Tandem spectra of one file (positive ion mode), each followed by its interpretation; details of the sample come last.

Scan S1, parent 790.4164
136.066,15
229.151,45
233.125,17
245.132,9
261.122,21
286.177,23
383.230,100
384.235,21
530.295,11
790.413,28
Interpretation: [M+H]+ of C41H55N7O9; a weak lead is CCC(C)C(NC(=O)C1CCCN1C(=O)CNC(=O)C1CCCN1C(=O)C(Cc1ccccc1)NC(=O)C1CCCN1C(=O)C(N)Cc1ccc(O)cc1)C(=O)O or something close to it. RT = 3.0 min.
Fragment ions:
- 790.413 = C41H56N7O9+ precursor
- 245.132 = C19H17+
- 233.125 = C8H17N4O4+
Chance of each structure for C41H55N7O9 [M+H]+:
- CCC(C)C(NC(=O)C1CCCN1C(=O)CNC(=O)C1CCCN1C(=O)C(Cc1ccccc1)NC(=O)C1CCCN1C(=O)C(N)Cc1ccc(O)cc1)C(=O)O, p=0.66
- not listed, p=0.34

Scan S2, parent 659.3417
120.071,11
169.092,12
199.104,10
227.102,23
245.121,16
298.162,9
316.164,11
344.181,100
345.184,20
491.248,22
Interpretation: Likely formula C32H46N6O9 ([M+H]+, ion C32H47N6O9+). This scan alone may not settle the call. RT = 2.7 min.
Fragment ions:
- 199.104 = C4H15N4O5+
Chance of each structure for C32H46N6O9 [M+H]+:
- CC(N)C(=O)N1CCCC1C(=O)NC(Cc1ccccc1)C(=O)N1CCCC1C(=O)NC(CCC(=O)O)C(=O)NC(C(=O)O)C(C)C (in silico), p=0.17
- not listed, p=0.83

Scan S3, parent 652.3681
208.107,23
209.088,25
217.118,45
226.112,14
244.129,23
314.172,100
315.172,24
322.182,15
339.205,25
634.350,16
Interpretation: Likely formula C30H49N7O9 ([M+H]+, ion C30H50N7O9+). RT = 2.4 min.
Fragment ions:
- 634.350 = C30H48N7O8+ loss of H2O
- 226.112 = C5H16N5O5+
- 209.088 = C5H13N4O5+
Chance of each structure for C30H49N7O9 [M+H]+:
- CC(C)CC(NC(=O)C1CCCN1C(=O)C(N)CCC(N)=O)C(=O)N1CCCC1C(=O)N1CCCC1C(=O)NC(C(=O)O)C(C)O (in silico), p=0.13
- not listed, p=0.87

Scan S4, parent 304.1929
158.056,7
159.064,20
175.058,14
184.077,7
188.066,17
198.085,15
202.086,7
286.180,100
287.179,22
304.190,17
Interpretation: Tentative composition C18H26NO3+. RT = 4.0 min.
Fragment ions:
- 286.180 = C18H24NO2+ loss of H2O
- 202.086 = C12H12NO2+
Chance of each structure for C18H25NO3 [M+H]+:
- COc1ccc2c(c1)C13CCN(C)C(C2)C1(O)CCC(O)C3, p=0.07
- 7-Hydroxylbenzastatin F, CC(C)=C(C)CCC(C)(O)C1Cc2cc(C(=O)O)ccc2N1, p=0.04
- not listed, p=0.89

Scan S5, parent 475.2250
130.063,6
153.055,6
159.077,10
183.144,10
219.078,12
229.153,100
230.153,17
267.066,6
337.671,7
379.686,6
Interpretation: Likely formula C20H34N4O7S ([M+H]+, ion C20H35N4O7S+). This scan alone may not settle the call. RT = 2.5 min.
Fragment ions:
- 230.153 = C15H20NO+
- 229.153 = C11H21N2O3+
- 159.077 = C6H11N2O3+
- 153.055 = C8H9O3+

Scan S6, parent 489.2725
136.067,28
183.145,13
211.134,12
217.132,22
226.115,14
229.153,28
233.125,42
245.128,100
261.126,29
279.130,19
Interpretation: [M+H]+ of C25H36N4O6; a weak lead is CC(C)CC(N)C(=O)N1CCCC1C(=O)NC(Cc1ccc(O)cc1)C(=O)N1CCCC1C(=O)O or something close to it. This scan alone may not settle the call. RT = 2.5 min.
Fragment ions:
- 279.130 = C9H19N4O6+
- 245.128 = C14H17N2O2+
- 233.125 = C8H17N4O4+
- 229.153 = C11H21N2O3+
- 211.134 = C12H19O3+
Chance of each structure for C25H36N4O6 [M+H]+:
- CC(C)CC(N)C(=O)N1CCCC1C(=O)NC(Cc1ccc(O)cc1)C(=O)N1CCCC1C(=O)O, p=0.30
- CCC(C)C(N)C(=O)N1CCCC1C(=O)NC(Cc1ccc(O)cc1)C(=O)N1CCCC1C(=O)O (in silico), p=0.05
- not listed, p=0.65

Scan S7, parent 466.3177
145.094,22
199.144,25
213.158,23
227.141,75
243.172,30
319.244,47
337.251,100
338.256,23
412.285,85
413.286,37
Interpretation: Likely glycocholic acid, CC(CCC(=O)NCC(=O)O)C1CCC2C3C(O)CC4CC(O)CCC4(C)C3CC(O)C12C (C26H43NO6, [M+H]+). RT = 3.6 min.
Fragment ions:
- 412.285 = C26H38NO3+ loss of 3 H2O
- 337.251 = C24H33O+
- 319.244 = C24H31+
- 243.172 = C17H23O+
- 227.141 = C16H19O+
Chance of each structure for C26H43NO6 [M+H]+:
- glycocholic acid, CC(CCC(=O)NCC(=O)O)C1CCC2C3C(O)CC4CC(O)CCC4(C)C3CC(O)C12C, p=0.78
- CC(CCC(=O)NCC(=O)O)C1CCC2C3(O)CCC4CC(O)CCC4(C)C3CC(O)C12C, p=0.05
- not listed, p=0.17

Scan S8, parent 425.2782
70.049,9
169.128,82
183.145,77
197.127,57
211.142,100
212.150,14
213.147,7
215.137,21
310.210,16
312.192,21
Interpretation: Likely formula C21H36N4O5 ([M+H]+, ion C21H37N4O5+). This scan alone may not settle the call. RT = 2.5 min.
Fragment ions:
- 312.192 = C15H26N3O4+
- 310.210 = C16H28N3O3+
- 215.137 = C10H19N2O3+
Chance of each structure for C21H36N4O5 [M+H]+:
- CC(C)CC(N)C(=O)N1CCCC1C(=O)NC(C(=O)N1CCCC1C(=O)O)C(C)C (in silico), p=0.12
- CCC(C)C(N)C(=O)N1CCCC1C(=O)NC(C(=O)N1CCCC1C(=O)O)C(C)C (in silico), p=0.04
- not listed, p=0.84

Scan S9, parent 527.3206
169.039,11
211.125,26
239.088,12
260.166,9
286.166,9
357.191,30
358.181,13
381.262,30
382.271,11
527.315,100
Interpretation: Ion formula C26H48NaO9+; adduct and structure open. This scan alone may not settle the call. RT = 4.6 min

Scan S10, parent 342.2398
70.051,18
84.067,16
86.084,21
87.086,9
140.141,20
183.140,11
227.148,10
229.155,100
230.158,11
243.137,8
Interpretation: [M+H]+ of C17H31N3O4; a weak lead is diprotin A, CCC(C)C(N)C(=O)N1CCCC1C(=O)NC(C(=O)O)C(C)CC or something close to it. This scan alone may not settle the call. RT = 2.5 min.
Fragment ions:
- 229.155 = C11H21N2O3+
- 183.140 = C11H19O2+
Chance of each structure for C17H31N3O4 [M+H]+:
- diprotin A, CCC(C)C(N)C(=O)N1CCCC1C(=O)NC(C(=O)O)C(C)CC, p=0.26
- Leu-Pro-Ile, CCC(C)C(NC(=O)C1CCCN1C(=O)C(N)CC(C)C)C(=O)O, p=0.04
- Ile-Pro-Leu, CCC(C)C(N)C(=O)N1CCCC1C(=O)NC(CC(C)C)C(=O)O, p=0.04
- CCC(C)C(N)C(=O)N1CCC(C(=O)NC(C(=O)O)C(C)C)CC1, p=0.03
- not listed, p=0.63

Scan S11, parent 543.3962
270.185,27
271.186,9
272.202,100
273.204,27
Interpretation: Tentative composition C36H51N2O2+. RT = 4.5 min.
Fragment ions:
- 272.202 = C18H26NO+
- 270.185 = C18H24NO+

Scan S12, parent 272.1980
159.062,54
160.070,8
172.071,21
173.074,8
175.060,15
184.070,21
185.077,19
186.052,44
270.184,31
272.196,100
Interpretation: Probably not a sample metabolite as such: magnesium adduct ion, MgC13H27N3Na+. RT = 4.6 min

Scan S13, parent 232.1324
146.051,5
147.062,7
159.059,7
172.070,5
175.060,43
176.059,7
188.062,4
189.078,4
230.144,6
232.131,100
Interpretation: Tentative composition C14H18NO2+. This scan alone may not settle the call. RT = 3.5 min

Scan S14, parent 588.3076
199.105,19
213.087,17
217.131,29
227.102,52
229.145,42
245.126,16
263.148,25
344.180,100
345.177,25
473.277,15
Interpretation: Likely formula C29H41N5O8 ([M+H]+, ion C29H42N5O8+). This scan alone may not settle the call. RT = 2.7 min.
Fragment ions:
- 473.277 = C25H37N4O5+
- 227.102 = C10H15N2O4+
- 213.087 = C9H13N2O4+
- 199.105 = C4H15N4O5+

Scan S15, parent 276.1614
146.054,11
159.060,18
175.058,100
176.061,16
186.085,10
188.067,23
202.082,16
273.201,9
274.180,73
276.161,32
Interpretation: Tentative composition C16H22NO3+. This scan alone may not settle the call. Some main peaks are unassigned, so the spectrum may be mixed. RT = 4.3 min

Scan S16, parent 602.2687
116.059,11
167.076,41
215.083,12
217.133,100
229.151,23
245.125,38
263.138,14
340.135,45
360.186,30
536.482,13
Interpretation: Likely formula C29H39N5O7S ([M+H]+, ion C29H40N5O7S+). This scan alone may not settle the call. RT = 3.0 min.
Fragment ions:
- 245.125 = C9H17N4O4+
- 229.151 = C10H21N4S+
- 217.133 = C13H17N2O+
Chance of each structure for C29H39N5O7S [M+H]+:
- CSCCC(NC(=O)C1CCC(=O)N1)C(=O)N1CCCC1C(=O)NC(Cc1ccccc1)C(=O)N1CCCC1C(=O)O (in silico), p=0.18
- not listed, p=0.82

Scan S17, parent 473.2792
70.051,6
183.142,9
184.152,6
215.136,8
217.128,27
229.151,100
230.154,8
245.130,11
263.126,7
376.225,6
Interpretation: Tentative composition C25H37N4O5+. This scan alone may not settle the call. Some main peaks are unassigned, so the spectrum may be mixed. RT = 2.8 min

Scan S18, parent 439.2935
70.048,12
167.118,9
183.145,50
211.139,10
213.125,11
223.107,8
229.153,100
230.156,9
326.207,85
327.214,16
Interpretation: Tentative composition C22H39N4O5+. RT = 2.8 min.
Fragment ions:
- 326.207 = C16H28N3O4+
- 229.153 = C11H21N2O3+
- 223.107 = C11H15N2O3+
- 211.139 = C6H19N4O4+
- 167.118 = C9H15N2O+
Chance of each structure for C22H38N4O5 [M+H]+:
- CC(C)CC(N)C(=O)N1CCCC1C(=O)N1CCCC1C(=O)NC(CC(C)C)C(=O)O, p=0.07
- CCC(C)C(N)C(=O)N1CCCC1C(=O)N1CCCC1C(=O)NC(CC(C)C)C(=O)O (in silico), p=0.05
- CCC(C)C(N)C(=O)N1CCCC1C(=O)N1CCCC1C(=O)NC(C(=O)O)C(C)CC (in silico), p=0.03
- not listed, p=0.85

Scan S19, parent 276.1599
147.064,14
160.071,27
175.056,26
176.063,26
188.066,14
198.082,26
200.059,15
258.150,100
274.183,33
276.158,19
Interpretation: Tentative composition C16H22NO3+. Some main peaks are unassigned, so the spectrum may be mixed. RT = 3.4 min

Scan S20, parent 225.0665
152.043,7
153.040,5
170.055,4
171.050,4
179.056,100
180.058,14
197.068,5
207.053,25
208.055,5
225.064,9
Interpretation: Ion formula C13H9N2O2+; adduct and structure open. This scan alone may not settle the call. Some main peaks are unassigned, so the spectrum may be mixed. RT = 3.5 min

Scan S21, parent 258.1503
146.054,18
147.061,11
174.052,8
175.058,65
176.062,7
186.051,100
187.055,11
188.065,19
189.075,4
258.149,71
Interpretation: Probably not a sample metabolite as such: calcium adduct ion, CaC13H25NNa+. RT = 4.3 min

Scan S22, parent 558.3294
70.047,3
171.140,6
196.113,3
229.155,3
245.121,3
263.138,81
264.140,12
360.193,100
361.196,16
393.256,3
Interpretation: Likely CC(C)C(N)C(=O)NC(C(=O)N1CCCC1C(=O)N1CCCC1C(=O)NC(Cc1ccccc1)C(=O)O)C(C)C or a close isomer (C29H43N5O6, [M+H]+). Likely class: Polypeptides. RT = 2.8 min.
Fragment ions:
- 360.193 = C19H26N3O4+
- 263.138 = C14H19N2O3+
Chance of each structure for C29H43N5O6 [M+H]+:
- CC(C)C(N)C(=O)NC(C(=O)N1CCCC1C(=O)N1CCCC1C(=O)NC(Cc1ccccc1)C(=O)O)C(C)C, p=0.75
- not listed, p=0.25

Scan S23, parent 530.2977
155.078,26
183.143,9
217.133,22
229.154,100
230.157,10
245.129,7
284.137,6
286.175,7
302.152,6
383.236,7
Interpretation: [M+H]+ of C27H39N5O6; a weak lead is CCC(C)C(NC(=O)C1CCCN1C(=O)C(Cc1ccccc1)NC(=O)C1CCCN1C(=O)CN)C(=O)O or something close to it. RT = 2.6 min.
Fragment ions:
- 302.152 = C16H20N3O3+
- 245.129 = C14H17N2O2+
- 229.154 = C11H21N2O3+
- 217.133 = C13H17N2O+
Chance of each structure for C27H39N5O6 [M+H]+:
- CCC(C)C(NC(=O)C1CCCN1C(=O)C(Cc1ccccc1)NC(=O)C1CCCN1C(=O)CN)C(=O)O, p=0.22
- CC(C)CC(NC(=O)C1CCCN1C(=O)C(Cc1ccccc1)NC(=O)C1CCCN1C(=O)CN)C(=O)O, p=0.17
- CCC(C)C(NC(=O)C1CCCN1C(=O)C(Cc1ccccc1)NC(=O)CNC(=O)C1CCCN1)C(=O)O (in silico), p=0.03
- not listed, p=0.58

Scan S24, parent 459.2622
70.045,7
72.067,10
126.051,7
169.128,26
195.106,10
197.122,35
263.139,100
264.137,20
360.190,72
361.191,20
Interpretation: Tentative composition C24H35N4O5+. This scan alone may not settle the call. RT = 2.7 min.
Fragment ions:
- 360.190 = C19H26N3O4+ loss of C5H9NO
- 264.137 = C18H18NO+
- 263.139 = C14H19N2O3+
- 197.122 = C5H17N4O4+
Chance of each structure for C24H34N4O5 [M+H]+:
- CC(C)C(N)C(=O)N1CCCC1C(=O)N1CCCC1C(=O)NC(Cc1ccccc1)C(=O)O (in silico), p=0.08
- CC(C)C(NC(=O)C1CCCN1)C(=O)N1CCCC1C(=O)NC(Cc1ccccc1)C(=O)O (in silico), p=0.03
- CC(C)C(N)C(=O)N1CCCC1C(=O)NC(Cc1ccccc1)C(=O)N1CCCC1C(=O)O (in silico), p=0.03
- not listed, p=0.86

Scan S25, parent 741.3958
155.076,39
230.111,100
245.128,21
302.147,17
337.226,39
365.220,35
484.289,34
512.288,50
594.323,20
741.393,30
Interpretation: [M+H]+ of C36H52N8O9; a weak lead is CCC(C)C(NC(=O)C1CCCN1C(=O)CNC(=O)C1CCCN1C(=O)C(N)Cc1ccccc1)C(=O)N1CCCC1C(=O)NC(CC(N)=O)C(=O)O or something close to it. RT = 2.7 min.
Chance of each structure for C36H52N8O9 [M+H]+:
- CCC(C)C(NC(=O)C1CCCN1C(=O)CNC(=O)C1CCCN1C(=O)C(N)Cc1ccccc1)C(=O)N1CCCC1C(=O)NC(CC(N)=O)C(=O)O, p=0.60
- CC(C)CC(NC(=O)C1CCCN1C(=O)CNC(=O)C1CCCN1C(=O)C(N)Cc1ccccc1)C(=O)N1CCCC1C(=O)NC(CC(N)=O)C(=O)O (in silico), p=0.03
- not listed, p=0.37

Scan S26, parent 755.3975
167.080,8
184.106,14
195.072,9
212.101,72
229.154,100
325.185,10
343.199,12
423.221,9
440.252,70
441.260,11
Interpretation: Likely formula C33H54N8O12 ([M+H]+, ion C33H55N8O12+). RT = 2.6 min

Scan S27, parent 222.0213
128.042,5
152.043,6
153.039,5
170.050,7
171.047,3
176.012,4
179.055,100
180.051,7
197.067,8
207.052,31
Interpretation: Reads as metal adduct ion. RT = 3.4 min

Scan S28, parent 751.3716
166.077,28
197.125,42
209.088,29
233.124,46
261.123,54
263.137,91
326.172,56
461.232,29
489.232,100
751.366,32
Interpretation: Tentative composition C38H51N6O10+. This scan alone may not settle the call. RT = 2.8 min.
Fragment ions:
- 751.366 = C38H51N6O10+ precursor
- 261.123 = C14H17N2O3+
- 233.124 = C8H17N4O4+
- 209.088 = C5H13N4O5+
- 197.125 = C5H17N4O4+
Chance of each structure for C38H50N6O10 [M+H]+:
- CC(C)C(NC(=O)C1CCCN1C(=O)C(N)Cc1ccc(O)cc1)C(=O)NC(CCC(=O)O)C(=O)N1CCCC1C(=O)NC(Cc1ccccc1)C(=O)O, p=0.49
- not listed, p=0.51

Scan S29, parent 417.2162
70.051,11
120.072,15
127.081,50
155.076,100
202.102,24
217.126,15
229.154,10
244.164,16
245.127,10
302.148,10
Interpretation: Likely formula C21H28N4O5 ([M+H]+, ion C21H29N4O5+). This scan alone may not settle the call. RT = 2.4 min.
Fragment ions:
- 302.148 = C16H20N3O3+
- 244.164 = C11H22N3O3+
- 229.154 = C11H21N2O3+
Chance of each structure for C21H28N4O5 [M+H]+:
- NC(Cc1ccccc1)C(=O)N1CCCC1C(=O)NCC(=O)N1CCCC1C(=O)O, p=0.14
- NCC(=O)N1CCCC1C(=O)NC(Cc1ccccc1)C(=O)N1CCCC1C(=O)O (in silico), p=0.04
- O=C(CNC(=O)C1CCCN1)NC(Cc1ccccc1)C(=O)N1CCCC1C(=O)O (in silico), p=0.03
- not listed, p=0.79

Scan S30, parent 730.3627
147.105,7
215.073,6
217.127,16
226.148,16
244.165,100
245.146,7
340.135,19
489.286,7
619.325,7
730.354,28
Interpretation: Likely formula C35H51N7O8S ([M+H]+, ion C35H52N7O8S+). This scan alone may not settle the call. RT = 2.7 min.
Fragment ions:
- 730.354 = C35H52N7O8S+ precursor
- 244.165 = C11H22N3O3+
Chance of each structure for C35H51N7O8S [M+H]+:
- CSCCC(NC(=O)C1CCC(=O)N1)C(=O)N1CCCC1C(=O)NC(Cc1ccccc1)C(=O)N1CCCC1C(=O)NC(CCCCN)C(=O)O (in silico), p=0.18
- not listed, p=0.82

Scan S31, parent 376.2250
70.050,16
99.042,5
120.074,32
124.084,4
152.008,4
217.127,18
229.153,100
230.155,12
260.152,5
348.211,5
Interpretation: Tentative composition C20H30N3O4+. This scan alone may not settle the call. RT = 2.7 min.
Fragment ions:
- 229.153 = C11H21N2O3+
Chance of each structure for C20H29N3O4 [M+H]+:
- Phe-Pro-Ile, CCC(C)C(NC(=O)C1CCCN1C(=O)C(N)Cc1ccccc1)C(=O)O, p=0.24
- CC(C)C(NC(=O)C1CCN(C(=O)C(N)Cc2ccccc2)CC1)C(=O)O, p=0.03
- not listed, p=0.73

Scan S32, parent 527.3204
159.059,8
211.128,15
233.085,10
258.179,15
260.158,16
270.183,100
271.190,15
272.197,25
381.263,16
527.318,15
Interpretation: [M+Na]+ of C26H48O9; a weak lead is Rha-C10-C10, CCCCCCCC(CC(=O)O)OC(=O)CC(CCCCCCC)OC1OC(C)C(O)C(O)C1O or something close to it. RT = 4.2 min.
Fragment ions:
- 527.318 = C26H48NaO9+ precursor
- 211.128 = C10H20NaO3+
Chance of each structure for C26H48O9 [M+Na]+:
- Rha-C10-C10, CCCCCCCC(CC(=O)O)OC(=O)CC(CCCCCCC)OC1OC(C)C(O)C(O)C1O, p=0.43
- not listed, p=0.57

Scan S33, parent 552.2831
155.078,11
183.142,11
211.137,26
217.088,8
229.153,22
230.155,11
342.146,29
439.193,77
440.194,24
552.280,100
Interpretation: Likely formula C27H39N5O6 ([M+Na]+, ion C27H39N5NaO6+). This scan alone may not settle the call. RT = 2.9 min.
Chance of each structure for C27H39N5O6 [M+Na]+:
- CC(C)CC(NC(=O)C1CCCN1C(=O)C(Cc1ccccc1)NC(=O)C1CCCN1C(=O)CN)C(=O)O, p=0.04
- CCC(C)C(NC(=O)C1CCCN1C(=O)C(Cc1ccccc1)NC(=O)C1CCCN1C(=O)CN)C(=O)O, p=0.04
- CCC(C)C(NC(=O)C1CCCN1C(=O)C(Cc1ccccc1)NC(=O)CNC(=O)C1CCCN1)C(=O)O (in silico), p=0.04
- not listed, p=0.88

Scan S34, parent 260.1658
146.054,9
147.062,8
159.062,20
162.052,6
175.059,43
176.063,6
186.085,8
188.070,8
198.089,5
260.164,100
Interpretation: Tentative composition C16H22NO2+. RT = 3.6 min

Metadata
Source: Pseudomonas aeruginosa
MS platform: microTOF LC
Strain: PA14
Extract: ethyl acetate/methanol
Genotype: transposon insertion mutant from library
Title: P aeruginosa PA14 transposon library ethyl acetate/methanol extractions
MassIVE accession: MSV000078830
